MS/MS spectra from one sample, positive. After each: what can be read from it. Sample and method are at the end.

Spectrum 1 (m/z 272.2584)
++++, over 70%: [272.2584 [precursor]]
+++, 30 to 70%: [58.0658 [C3H8N+], 104.0710 [C4H10NO2+]]
++, 10 to 30%: [57.0706 [C4H9+], 71.0862 [C5H11+]]
+, up to 10%: [85.1020 [C6H13+], 97.8575, 102.0546 [C4H8NO2+], 114.0916 [C6H12NO+], 219.9040, 219.9288]
Call: Likely 2-(Dodecyldimethylammonio)acetate, CCCCCCCCCCCC[N+](C)(C)CC(=O)[O-] or a close isomer (C16H33NO2, [M+H]+). Likely class: Carboxylic acids and derivatives. Estimated probability 0.82. Retention 8.1 min.
Chance of each structure for C16H33NO2 [M+H]+: 82% 2-(Dodecyldimethylammonio)acetate, CCCCCCCCCCCC[N+](C)(C)CC(=O)[O-] | 18% none of these

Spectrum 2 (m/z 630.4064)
++++, over 70%: [59.0498 [C3H7O+], 131.0703 [C6H11O3+]]
++, 10 to 30%: [73.0290 [C3H5O2+], 103.0757 [C5H11O2+]]
+, up to 10%: [117.0550 [C5H9O3+], 117.0913 [C6H13O2+]]
Call: Ion C29H60NO13+, likely [M+NH4]+ of C29H56O13; structure open. Estimated probability 0.86. Retention 8.1 min.

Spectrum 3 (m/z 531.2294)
++++, over 70%: [396.1971]
+++, 30 to 70%: [250.1028 [C17H13FN+], 276.1176, 354.1492 [C24H20NO2+]]
++, 10 to 30%: [336.1397, 422.1780 [C25H25FNO4+]]
+, up to 10%: [57.0344, 74.0971 [C4H12N+], 108.0446 [C6H6NO+], 137.9252, 149.0959, 238.1005, 252.1177, 292.1485, 303.3189, 318.1283, 438.6997, 531.2368]
Call: Tentative composition C31H32FN2O5+. Estimated probability 0.58. Retention 8.1 min.

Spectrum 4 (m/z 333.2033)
++++, over 70%: [333.2048 [precursor]]
+++, 30 to 70%: [107.0860 [C8H11+], 167.1067 [C10H15O2+]]
++, 10 to 30%: [81.0706 [C6H9+], 93.0704 [C7H9+], 95.0861 [C7H11+], 109.1013 [C8H13+], 119.0857 [C9H11+], 121.1022 [C9H13+], 123.0806 [C8H11O+], 145.1012 [C11H13+], 149.0964 [C10H13O+], 159.1166 [C12H15+], 173.1325 [C13H17+], 241.1942, 269.1886 [C17H26NaO+ loss of CH2O2 + H2O], 287.2007, 315.1966]
Call: Tentative composition C18H30NaO4+. The call may need more than this one scan. Estimated probability 0.64. Retention 8.1 min.

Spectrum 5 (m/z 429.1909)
++++, over 70%: [119.0858 [C9H11+]]
++, 10 to 30%: [125.0959 [C8H13O+], 133.0650 [C9H9O+]]
+, up to 10%: [55.0548 [C4H7+], 67.0549 [C5H7+], 69.0341 [C4H5O+], 74.0969, 81.0703 [C6H9+], 97.1013 [C7H13+], 105.0700 [C8H9+], 107.0859 [C8H11+], 121.1010 [C9H13+], 147.1168 [C11H15+], 171.1166 [C13H15+], 197.8298, 326.8548, 377.1032, 405.9282]
Call: Tentative composition C24H29O7+. A better scan would help confirm this. Estimated probability 0.72. Retention 8.1 min.

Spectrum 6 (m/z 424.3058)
++++, over 70%: [74.0971 [C4H12N+]]
+++, 30 to 70%: [103.0394 [C4H7O3+]]
++, 10 to 30%: [57.0342 [C3H5O+], 57.0706 [C4H9+], 59.0498 [C3H7O+], 163.0724, 190.0502 [C10H8NO3+], 191.0526]
+, up to 10%: [89.0603, 99.0805 [C6H11O+], 117.0547 [C5H9O3+], 134.0271, 145.1004, 164.0737, 167.1060 [C10H15O2+], 287.2000, 424.3094 [precursor]]
Call: Tentative composition C24H42NO5+. Estimated probability 0.82. Retention 8.2 min.

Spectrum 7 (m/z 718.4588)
++++, over 70%: [59.0499 [C3H7O+], 117.0548 [C5H9O3+]]
++, 10 to 30%: [73.0290 [C3H5O2+], 131.0698 [C6H11O3+], 219.0649 [C12H11O4+]]
+, up to 10%: [57.0341 [C3H5O+], 74.0969, 89.0601 [C4H9O2+], 103.0393 [C4H7O3+], 113.0595 [C6H9O2+], 117.1471, 133.0847, 303.3347, 676.8464, 686.2363]
Call: Tentative composition C33H68NO15+. The call may need more than this one scan. Estimated probability 0.55. Retention 8.2 min.

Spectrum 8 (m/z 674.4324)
++++, over 70%: [59.0498 [C3H7O+], 117.0548 [C5H9O3+]]
++, 10 to 30%: [73.0290 [C3H5O2+]]
+, up to 10%: [89.0600, 117.0911 [C6H13O2+], 131.0705 [C6H11O3+], 175.0965, 217.0908]
Call: Tentative composition C31H64NO14+. Estimated probability 0.66. Retention 8.2 min.

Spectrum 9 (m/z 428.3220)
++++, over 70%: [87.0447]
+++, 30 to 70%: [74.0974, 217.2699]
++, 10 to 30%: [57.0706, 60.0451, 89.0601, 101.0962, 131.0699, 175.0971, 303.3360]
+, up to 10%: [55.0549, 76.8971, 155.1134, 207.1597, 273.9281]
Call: Low-mass fragments fit 101.0962 C6H13O+, 89.0601 C4H9O2+. Possible markers: 89.0601 (polyethylene glycol unit). Retention 8.2 min.

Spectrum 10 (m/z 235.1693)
++++, over 70%: [57.0706 [C4H9+], 161.0598]
+++, 30 to 70%: [217.0531, 235.1695 [precursor]]
++, 10 to 30%: [107.0859 [C8H11+], 119.0856 [C9H11+], 121.1013 [C9H13+], 133.1009 [C10H13+], 147.1168 [C11H15+ loss of C4H8O2], 161.0956 [C11H13O+ loss of C4H10O], 175.1117 [C12H15O+ loss of C3H8O], 175.1476 [C13H19+ loss of C2H4O2], 179.0706, 179.1063 [C11H15O2+ loss of C4H8], 217.1582 [C15H21O+ loss of H2O]]
+, up to 10%: [93.0702 [C7H9+], 95.0861 [C7H11+], 217.0277]
Call: The ion is C15H23O2+. Estimated probability 1.00. Retention 8.2 min.

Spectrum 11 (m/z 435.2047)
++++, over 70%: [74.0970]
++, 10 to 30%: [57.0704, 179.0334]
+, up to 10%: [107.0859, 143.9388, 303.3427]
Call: Low-mass fragments fit 107.0859 C8H11+, 57.0704 C4H9+. Retention 8.2 min.

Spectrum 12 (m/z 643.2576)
++++, over 70%: [59.0499 [C3H7O+]]
++, 10 to 30%: [117.0907 [C6H13O2+], 281.0988, 643.2526 [precursor]]
+, up to 10%: [74.0972, 195.0627 [C8H12NaO4+], 217.8917, 257.7308, 278.8273, 299.1037, 303.3392, 367.1339, 385.1426, 557.2070]
Call: [M+Na]+ of C28H44O15, probably CC(O)CC(=O)OC(C)CC(=O)OC(C)CC(=O)OC(C)CC(=O)OC(C)CC(=O)OC(C)CC(=O)OC(C)CC(=O)O. Another ion of the same compound would help confirm this. Estimated probability 0.71. Retention 8.3 min.

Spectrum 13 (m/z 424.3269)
++++, over 70%: [57.0342 [C3H5O+], 74.0971]
+++, 30 to 70%: [59.0498 [C3H7O+]]
++, 10 to 30%: [57.0706 [C4H9+], 99.0807 [C6H11O+], 103.0393 [C4H7O3+], 115.0753 [C6H11O2+], 157.1225 [C9H17O2+]]
+, up to 10%: [69.0705 [C5H9+], 74.0607, 77.9459, 78.0029, 83.0857 [C6H11+], 89.0600 [C4H9O2+], 117.0550 [C5H9O3+], 117.0911 [C6H13O2+], 341.9581, 409.1521]
Call: Tentative composition C21H46NO7+. Estimated probability 0.66. Retention 8.3 min.

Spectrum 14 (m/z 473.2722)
++++, over 70%: [473.2721 [precursor]]
++, 10 to 30%: [217.9001, 415.2662 [C20H40NaO7+ loss of C2H2O2]]
+, up to 10%: [69.0704 [C5H9+], 74.0970, 93.1297, 95.0857 [C7H11+], 303.3168, 303.3507, 332.1605, 337.1625, 380.7698, 409.2314, 452.5232, 455.2617 [C22H40NaO8+ loss of H2O]]
Call: Ion C22H42NaO9+, likely [M+Na]+ of C22H42O9; structure open. Another ion of the same compound would help confirm this. Estimated probability 0.74. Retention 8.3 min.

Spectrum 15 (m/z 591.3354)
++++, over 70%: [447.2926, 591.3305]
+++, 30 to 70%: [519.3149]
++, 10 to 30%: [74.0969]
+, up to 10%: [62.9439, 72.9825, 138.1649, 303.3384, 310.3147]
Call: Low-mass fragments fit 74.0969 C4H12N+. Retention 8.3 min.

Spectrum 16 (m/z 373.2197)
++++, over 70%: [229.1412 [C10H22NaO4+]]
++, 10 to 30%: [111.0445 [C6H7O2+], 187.0961 [C9H15O4+]]
+, up to 10%: [93.0704, 95.0859 [C7H11+], 101.0601 [C5H9O2+], 107.0860, 112.9529, 119.0855 [C9H11+], 129.0546, 135.0803, 145.1015, 147.1171, 149.0970, 162.8102, 171.1178, 343.0811]
Call: Ion C17H34NaO7+, likely [M+Na]+ of C17H34O7; structure open. Another ion of the same compound would help confirm this. Estimated probability 0.77. Retention 8.3 min.

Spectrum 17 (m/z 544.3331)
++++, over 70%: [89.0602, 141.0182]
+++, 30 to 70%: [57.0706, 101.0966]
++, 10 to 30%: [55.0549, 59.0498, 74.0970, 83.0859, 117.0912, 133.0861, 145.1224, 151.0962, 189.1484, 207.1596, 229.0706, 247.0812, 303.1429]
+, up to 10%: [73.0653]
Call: Low-mass fragments fit 145.1224 C8H17O2+, 141.0182 C6H5O4+, 133.0861 C6H13O3+, 117.0912 C6H13O2+, 101.0966 C6H13O+, 89.0602 C4H9O2+, 83.0859 C6H11+, 74.0970 C4H12N+, 73.0653 C4H9O+. Possible markers: 133.0861 (polyethylene glycol unit), 89.0602 (polyethylene glycol unit). Retention 8.4 min.

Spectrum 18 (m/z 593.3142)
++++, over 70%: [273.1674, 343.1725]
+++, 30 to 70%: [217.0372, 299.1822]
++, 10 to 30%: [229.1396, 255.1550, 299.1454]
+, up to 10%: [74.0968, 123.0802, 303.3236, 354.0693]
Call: Low-mass fragments fit 74.0968 C4H12N+. Retention 8.4 min.

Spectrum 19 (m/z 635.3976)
++++, over 70%: [563.3784, 635.4012 [precursor]]
++, 10 to 30%: [505.3263]
+, up to 10%: [63.0604, 81.0705 [C6H9+], 85.1189, 275.0328, 333.3222, 555.0714]
Call: Ion C30H60NaO12+, likely [M+Na]+ of C30H60O12; structure open. Another ion of the same compound would help confirm this. Estimated probability 0.89. Retention 8.4 min.

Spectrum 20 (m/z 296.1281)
++++, over 70%: [296.1282 [precursor]]
+++, 30 to 70%: [267.0889 [C16H13NO3+•]]
++, 10 to 30%: [268.0968 [C16H14NO3+ loss of C2H4]]
+, up to 10%: [183.0678 [C12H9NO+•], 188.0712 [C11H10NO2+], 203.0945 [C12H13NO2+•], 217.1918, 217.2172, 221.0848, 239.0936 [C15H13NO2+•], 249.0780, 250.0845, 251.0686, 266.0790, 268.1282, 278.1148]
Call: Ion C18H18NO3+, likely [M+H]+ of C18H17NO3; structure open. Estimated probability 0.72. Retention 8.4 min.

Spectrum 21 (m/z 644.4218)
++++, over 70%: [59.0498 [C3H7O+]]
+++, 30 to 70%: [87.0446 [C4H7O2+], 131.0704 [C6H11O3+]]
++, 10 to 30%: [103.0757 [C5H11O2+]]
+, up to 10%: [57.0342, 74.0970, 89.0604 [C4H9O2+], 117.0914 [C6H13O2+], 175.1327]
Call: Ion C30H62NO13+, likely [M+NH4]+ of C30H58O13; structure open. Estimated probability 0.88. Retention 8.4 min.

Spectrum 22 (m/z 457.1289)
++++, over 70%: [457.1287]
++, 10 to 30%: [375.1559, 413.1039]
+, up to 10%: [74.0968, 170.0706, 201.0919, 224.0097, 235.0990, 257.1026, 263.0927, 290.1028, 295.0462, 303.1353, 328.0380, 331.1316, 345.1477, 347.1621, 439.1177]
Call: Low-mass fragments fit 74.0968 C4H12N+. Retention 8.4 min.

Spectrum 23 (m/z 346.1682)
++++, over 70%: [126.0221 [C2H8NO3S+]]
+++, 30 to 70%: [119.0857 [C9H11+], 161.1327 [C12H17+]]
++, 10 to 30%: [67.0549 [C5H7+], 74.0971 [C4H12N+], 79.0547 [C6H7+], 81.0703 [C6H9+], 91.0548 [C7H7+], 93.0702 [C7H9+], 95.0860 [C7H11+], 105.0704 [C8H9+], 107.0859 [C8H11+], 133.1014 [C10H13+], 159.1174 [C12H15+], 203.1427 [C14H19O+], 219.1014 [C13H15O3+]]
+, up to 10%: [121.1004 [C9H13+], 185.1335 [C14H17+]]
Call: Tentative composition C16H28NO5S+. Estimated probability 0.63. Retention 8.4 min.

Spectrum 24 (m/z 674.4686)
++++, over 70%: [59.0499 [C3H7O+]]
+++, 30 to 70%: [117.0549 [C5H9O3+]]
++, 10 to 30%: [131.0703 [C6H11O3+]]
+, up to 10%: [57.0341, 73.0654, 103.0755 [C5H11O2+], 117.0915 [C6H13O2+]]
Call: Tentative composition C32H68NO13+. Estimated probability 0.67. Retention 8.5 min.
Chance of each structure for C32H64O13 [M+NH4]+: 13% CC(O)COC(C)COC(C)COC(C)COC(C)COC(C)COC(C)COC(C)COC(C)COC(C)COCC(=O)O (in silico) | 87% none of these

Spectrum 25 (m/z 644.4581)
++++, over 70%: [87.0446 [C4H7O2+]]
+++, 30 to 70%: [59.0499 [C3H7O+]]
++, 10 to 30%: [131.0704 [C6H11O3+]]
+, up to 10%: [57.0341 [C3H5O+], 89.0602, 103.0757 [C5H11O2+], 117.0914 [C6H13O2+], 127.0755 [C7H11O2+], 145.0860 [C7H13O3+]]
Call: Tentative composition C31H66NO12+. Estimated probability 0.66. Retention 8.5 min.

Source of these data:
Source given for the study: environmental samples
Mass spectrometer: Q Exactive HF
Preparation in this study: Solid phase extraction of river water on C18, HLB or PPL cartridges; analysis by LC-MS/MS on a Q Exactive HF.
Run details: material: river water dissolved organic matter; extract: PPL solid phase extraction
Title: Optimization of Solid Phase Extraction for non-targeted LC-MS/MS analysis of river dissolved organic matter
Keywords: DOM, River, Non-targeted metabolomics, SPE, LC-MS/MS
